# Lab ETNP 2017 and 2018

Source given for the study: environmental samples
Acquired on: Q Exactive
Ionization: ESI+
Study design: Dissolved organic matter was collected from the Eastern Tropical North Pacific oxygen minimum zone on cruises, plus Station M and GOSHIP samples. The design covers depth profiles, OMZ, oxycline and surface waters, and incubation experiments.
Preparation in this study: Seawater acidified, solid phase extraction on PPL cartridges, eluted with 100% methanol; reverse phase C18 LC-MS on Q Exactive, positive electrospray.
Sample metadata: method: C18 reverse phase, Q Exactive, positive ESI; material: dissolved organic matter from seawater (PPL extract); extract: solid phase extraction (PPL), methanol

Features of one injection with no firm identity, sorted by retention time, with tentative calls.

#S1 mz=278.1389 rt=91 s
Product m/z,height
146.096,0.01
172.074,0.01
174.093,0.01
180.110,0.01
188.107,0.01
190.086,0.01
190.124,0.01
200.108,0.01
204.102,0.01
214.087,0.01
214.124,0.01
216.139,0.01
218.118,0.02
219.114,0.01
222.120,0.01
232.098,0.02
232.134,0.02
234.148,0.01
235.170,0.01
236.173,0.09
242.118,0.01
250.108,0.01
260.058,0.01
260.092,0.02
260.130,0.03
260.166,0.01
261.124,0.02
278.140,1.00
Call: Ion formula probably C15H20NO4+.

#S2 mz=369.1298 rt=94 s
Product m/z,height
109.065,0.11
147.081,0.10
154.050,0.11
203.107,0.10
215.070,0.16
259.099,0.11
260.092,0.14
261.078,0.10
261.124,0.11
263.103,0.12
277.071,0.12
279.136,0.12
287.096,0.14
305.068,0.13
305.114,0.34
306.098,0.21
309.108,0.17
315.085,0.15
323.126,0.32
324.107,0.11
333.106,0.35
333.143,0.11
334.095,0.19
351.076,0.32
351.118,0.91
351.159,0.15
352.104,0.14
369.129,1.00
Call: The ion is C16H21N2O8+. A better scan would help confirm this. Estimated probability 0.92.
Fragment ions: 109.065 C7H9O+ | 147.081 C10H11O+ | 154.050 C7H8NO3+ | 203.107 C13H15O2+ loss of C3H6N2O6 | 215.070 C13H11O3+ loss of C3H10N2O5 | 260.092 C14H14NO4+ loss of C2H7NO4 | 261.124 C14H17N2O3+ loss of C2H4O5 | 263.103 C13H15N2O4+ loss of C3H6O4 | 277.071 C14H13O6+ loss of C2H8N2O2 | 305.114 C15H17N2O5+ loss of CH2O2 + H2O | 306.098 C15H16NO6+ loss of CH5NO2 | 309.108 C14H17N2O6+ loss of C2H4O2 | 324.107 C15H18NO7+ loss of CH3NO | 351.118 C16H19N2O7+ loss of H2O | 369.129 precursor

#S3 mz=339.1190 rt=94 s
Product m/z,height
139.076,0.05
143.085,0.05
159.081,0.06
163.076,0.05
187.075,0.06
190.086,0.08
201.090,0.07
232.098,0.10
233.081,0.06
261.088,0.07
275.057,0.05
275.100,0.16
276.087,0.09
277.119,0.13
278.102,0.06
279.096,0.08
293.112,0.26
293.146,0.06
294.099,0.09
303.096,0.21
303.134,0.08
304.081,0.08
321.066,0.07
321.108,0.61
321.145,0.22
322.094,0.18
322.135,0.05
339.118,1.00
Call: Ion C15H19N2O7+, likely [M+H]+ of C15H18N2O7; structure open. Estimated probability 0.86.
Fragment ions: 139.076 C8H11O2+ | 143.085 C11H11+ loss of C4H8N2O7 | 159.081 C11H11O+ loss of C4H8N2O6 | 163.076 C10H11O2+ loss of C5H8N2O5 | 187.075 C12H11O2+ loss of C3H8N2O5 | 190.086 C11H12NO2+ loss of C4H7NO5 | 201.090 C13H13O2+ loss of C2H6N2O5 | 232.098 C13H14NO3+ loss of C2H5NO4 | 233.081 C13H13O4+ loss of C2H6N2O3 | 261.088 C13H13N2O4+ loss of C2H6O3 | 275.100 C11H17NO7+• | 276.087 C14H14NO5+ loss of CH5NO2 | 277.119 C14H17N2O4+ loss of CH2O3 | 278.102 C14H16NO5+ loss of CH3NO2 | 321.108 C15H17N2O6+ loss of H2O | 339.118 precursor

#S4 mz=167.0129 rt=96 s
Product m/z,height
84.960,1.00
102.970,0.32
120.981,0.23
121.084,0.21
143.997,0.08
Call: Likely inorganic or metal-containing ion. Estimated probability 0.80.

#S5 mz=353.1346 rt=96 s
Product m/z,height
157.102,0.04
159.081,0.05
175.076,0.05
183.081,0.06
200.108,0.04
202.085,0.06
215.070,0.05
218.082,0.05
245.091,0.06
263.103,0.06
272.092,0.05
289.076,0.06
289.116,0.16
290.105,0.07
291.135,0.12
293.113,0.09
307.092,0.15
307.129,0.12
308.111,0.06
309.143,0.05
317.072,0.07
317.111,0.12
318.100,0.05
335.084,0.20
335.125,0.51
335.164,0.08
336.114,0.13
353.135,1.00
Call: Ion formula probably C16H21N2O7+. Estimated probability 0.85.
Fragment ions: 157.102 C12H13+ loss of C4H8N2O7 | 159.081 C11H11O+ loss of C5H10N2O6 | 175.076 C11H11O2+ loss of C5H10N2O5 | 183.081 C13H11O+ loss of C3H10N2O6 | 200.108 C13H14NO+ loss of C3H7NO6 | 215.070 C13H11O3+ loss of C3H10N2O4 | 218.082 C12H12NO3+ loss of C4H9NO4 | 263.103 C13H15N2O4+ loss of C3H6O3 | 272.092 C15H14NO4+ loss of CH7NO3 | 289.116 C12H19NO7+• | 291.135 C15H19N2O4+ loss of CH2O3 | 293.113 C14H17N2O5+ loss of C2H4O2 | 307.129 C15H19N2O5+ loss of CH2O2 | 335.125 C16H19N2O6+ loss of H2O | 353.135 precursor

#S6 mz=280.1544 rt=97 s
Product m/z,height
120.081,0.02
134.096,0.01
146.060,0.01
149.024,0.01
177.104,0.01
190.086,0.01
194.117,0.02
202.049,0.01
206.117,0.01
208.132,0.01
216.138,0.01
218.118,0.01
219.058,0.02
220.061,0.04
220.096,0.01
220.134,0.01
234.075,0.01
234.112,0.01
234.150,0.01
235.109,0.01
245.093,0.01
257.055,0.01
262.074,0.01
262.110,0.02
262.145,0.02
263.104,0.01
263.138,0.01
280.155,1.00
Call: Ion formula probably C15H22NO4+.

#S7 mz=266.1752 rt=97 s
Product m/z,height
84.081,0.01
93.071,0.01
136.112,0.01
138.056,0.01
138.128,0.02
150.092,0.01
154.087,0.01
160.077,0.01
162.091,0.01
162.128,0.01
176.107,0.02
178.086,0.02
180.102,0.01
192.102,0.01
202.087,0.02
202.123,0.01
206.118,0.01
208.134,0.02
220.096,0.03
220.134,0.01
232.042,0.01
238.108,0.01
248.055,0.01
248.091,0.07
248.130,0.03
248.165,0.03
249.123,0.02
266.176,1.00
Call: Ion formula probably C15H24NO3+. Estimated probability 0.75.
Fragment ions: 84.081 C5H10N+ loss of C10H14O3 | 93.071 C7H9+ loss of C8H15NO3 | 136.112 C9H14N+ loss of C6H10O3 | 138.128 C9H16N+ loss of C6H8O3 | 150.092 C9H12NO+ loss of C6H12O2 | 154.087 C8H12NO2+ loss of C7H12O | 162.091 C10H12NO+ loss of C5H12O2 | 162.128 C11H16N+ loss of C4H8O3 | 176.107 C11H14NO+ loss of C4H10O2 | 178.086 C10H12NO2+ loss of C5H12O | 180.102 C10H14NO2+ loss of C5H10O | 192.102 C11H14NO2+ loss of C4H10O | 202.123 C13H16NO+ loss of C2H8O2 | 206.118 C12H16NO2+ loss of C3H8O | 208.134 C12H18NO2+ loss of C3H6O | 220.134 C13H18NO2+ loss of C2H6O | 248.165 C15H22NO2+ loss of H2O | 266.176 precursor

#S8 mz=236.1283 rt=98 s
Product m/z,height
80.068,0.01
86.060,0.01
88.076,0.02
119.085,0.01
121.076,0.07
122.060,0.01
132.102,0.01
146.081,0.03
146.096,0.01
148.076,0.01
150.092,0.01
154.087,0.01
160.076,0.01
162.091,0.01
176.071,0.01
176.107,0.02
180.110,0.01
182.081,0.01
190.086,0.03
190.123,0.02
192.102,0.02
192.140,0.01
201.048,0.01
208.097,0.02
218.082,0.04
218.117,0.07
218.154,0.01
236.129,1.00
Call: Ion formula probably C13H18NO3+. Estimated probability 0.65.
Fragment ions: 86.060 C4H8NO+ loss of C9H10O2 | 88.076 C4H10NO+ loss of C9H8O2 | 119.085 C9H11+ loss of C4H7NO3 | 122.060 C7H8NO+ loss of C6H10O2 | 132.102 C6H14NO2+ loss of C7H4O | 146.081 C6H12NO3+ loss of C7H6 | 146.096 C10H12N+ loss of C3H6O3 | 148.076 C9H10NO+ loss of C4H8O2 | 150.092 C9H12NO+ loss of C4H6O2 | 154.087 C8H12NO2+ loss of C5H6O | 160.076 C10H10NO+ loss of C3H8O2 | 162.091 C10H12NO+ loss of C3H6O2 | 176.071 C10H10NO2+ loss of C3H8O | 176.107 C11H14NO+ loss of C2H4O2 | 182.081 C9H12NO3+ loss of C4H6 | 190.086 C11H12NO2+ loss of C2H6O | 190.123 C12H16NO+ loss of CH2O2 | 192.102 C11H14NO2+ loss of C2H4O | 208.097 C11H14NO3+ loss of C2H4 | 218.117 C13H16NO2+ loss of H2O | 236.129 precursor
